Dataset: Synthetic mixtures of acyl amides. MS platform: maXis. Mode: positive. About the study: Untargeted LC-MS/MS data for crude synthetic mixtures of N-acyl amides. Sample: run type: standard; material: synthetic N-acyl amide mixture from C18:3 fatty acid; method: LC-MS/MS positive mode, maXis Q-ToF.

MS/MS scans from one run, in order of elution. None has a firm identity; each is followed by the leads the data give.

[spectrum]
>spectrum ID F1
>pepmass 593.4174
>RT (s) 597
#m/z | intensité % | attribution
81.0698 | 1 | 
121.1019 | 2 | 
123.0418 | 3 | 
137.0589 | 1 | 
181.0813 | 1 | 
193.0831 | 4 | C9H14NaO3+
195.0994 | 2 | 
197.0773 | 2 | 
209.0791 | 2 | 
221.1160 | 1 | 
235.1260 | 2 | 
279.1518 | 1 | 
297.1834 | 5 | C20H25O2+
298.1864 | 1 | 
301.2160 | 4 | C20H29O2+
313.1602 | 1 | 
315.1939 | 61 | C20H27O3+
316.1970 | 12 | 
317.2003 | 2 | 
318.2756 | 1 | 
335.3061 | 2 | 
337.1601 | 1 | 
349.3230 | 1 | 
493.3324 | 2 | 
590.4346 | 9 | 
591.3047 | 2 | 
591.3973 | 5 | 
593.4188 | 100 | C36H58NaO5+ precursor
Annotation: Tentative composition C36H58NaO5+. This ion alone may not settle the call.

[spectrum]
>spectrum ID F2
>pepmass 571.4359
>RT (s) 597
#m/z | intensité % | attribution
81.0695 | 54 | C6H9+
93.0692 | 64 | C7H9+
95.0851 | 45 | C7H11+
101.0591 | 60 | C5H9O2+
107.0842 | 39 | 
119.0852 | 73 | C9H11+
121.0999 | 80 | 
123.0421 | 66 | 
131.0849 | 52 | C10H11+
133.1003 | 76 | C10H13+
135.0803 | 40 | C9H11O+
137.0601 | 70 | C8H9O2+
145.1004 | 53 | C11H13+
147.1151 | 62 | 
149.0940 | 46 | 
149.1314 | 63 | C11H17+
159.1164 | 85 | C12H15+
163.1494 | 61 | 
173.1303 | 44 | 
193.0837 | 48 | 
195.1027 | 38 | 
197.0827 | 67 | 
209.0778 | 45 | 
243.2090 | 45 | 
253.1042 | 41 | 
253.1395 | 45 | 
275.2036 | 100 | 
291.1576 | 40 | C17H23O4+
Annotation: Tentative composition C36H59O5+.

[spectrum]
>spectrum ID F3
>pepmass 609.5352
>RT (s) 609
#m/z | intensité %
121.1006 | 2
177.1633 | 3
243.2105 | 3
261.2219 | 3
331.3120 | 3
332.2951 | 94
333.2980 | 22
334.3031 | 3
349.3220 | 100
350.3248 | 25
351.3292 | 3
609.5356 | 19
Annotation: Formula candidates: C40H69N2O2+ 0.44.

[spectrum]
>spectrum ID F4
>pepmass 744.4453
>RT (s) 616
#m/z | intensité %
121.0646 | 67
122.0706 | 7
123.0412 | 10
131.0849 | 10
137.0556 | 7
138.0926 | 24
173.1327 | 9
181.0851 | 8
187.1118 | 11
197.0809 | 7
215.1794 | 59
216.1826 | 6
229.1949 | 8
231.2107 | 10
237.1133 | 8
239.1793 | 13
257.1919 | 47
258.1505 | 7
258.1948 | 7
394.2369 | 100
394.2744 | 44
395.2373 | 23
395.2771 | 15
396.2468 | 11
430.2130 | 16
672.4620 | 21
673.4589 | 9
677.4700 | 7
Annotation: Fragments with one fitting formula: 173.1327 C13H17+, 131.0849 C10H11+, 121.0646 C8H9O+.

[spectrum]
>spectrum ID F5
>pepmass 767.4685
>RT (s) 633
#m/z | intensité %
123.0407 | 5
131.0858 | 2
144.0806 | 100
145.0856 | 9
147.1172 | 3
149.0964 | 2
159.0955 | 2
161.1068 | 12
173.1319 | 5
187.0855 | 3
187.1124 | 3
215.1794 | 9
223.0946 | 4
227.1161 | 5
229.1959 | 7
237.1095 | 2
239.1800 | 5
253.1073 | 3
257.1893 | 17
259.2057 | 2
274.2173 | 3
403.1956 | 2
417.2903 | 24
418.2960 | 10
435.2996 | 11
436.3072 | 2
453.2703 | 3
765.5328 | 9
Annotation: Fragments with one fitting formula: 161.1068 C10H13N2+, 144.0806 C10H10N+.

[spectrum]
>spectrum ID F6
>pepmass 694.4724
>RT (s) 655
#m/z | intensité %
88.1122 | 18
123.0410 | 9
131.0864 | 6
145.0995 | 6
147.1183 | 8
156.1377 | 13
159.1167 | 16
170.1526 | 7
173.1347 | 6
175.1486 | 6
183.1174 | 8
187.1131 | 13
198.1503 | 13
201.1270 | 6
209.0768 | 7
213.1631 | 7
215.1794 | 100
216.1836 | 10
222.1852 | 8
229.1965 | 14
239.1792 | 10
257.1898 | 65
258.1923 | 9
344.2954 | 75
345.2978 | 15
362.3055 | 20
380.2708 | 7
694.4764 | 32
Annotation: Fragments with one fitting formula: 159.1167 C12H15+, 156.1377 C9H18NO+, 88.1122 C5H14N+.

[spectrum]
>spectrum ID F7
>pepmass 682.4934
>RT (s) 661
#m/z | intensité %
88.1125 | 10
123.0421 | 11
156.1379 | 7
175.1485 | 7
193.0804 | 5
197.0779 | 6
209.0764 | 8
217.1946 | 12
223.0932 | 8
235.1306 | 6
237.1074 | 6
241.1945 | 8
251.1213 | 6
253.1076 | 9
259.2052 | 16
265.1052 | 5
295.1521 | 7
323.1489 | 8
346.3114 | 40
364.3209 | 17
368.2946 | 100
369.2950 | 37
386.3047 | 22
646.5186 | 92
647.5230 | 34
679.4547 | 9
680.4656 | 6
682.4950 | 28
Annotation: Fragments with one fitting formula: 156.1379 C9H18NO+, 88.1125 C5H14N+.
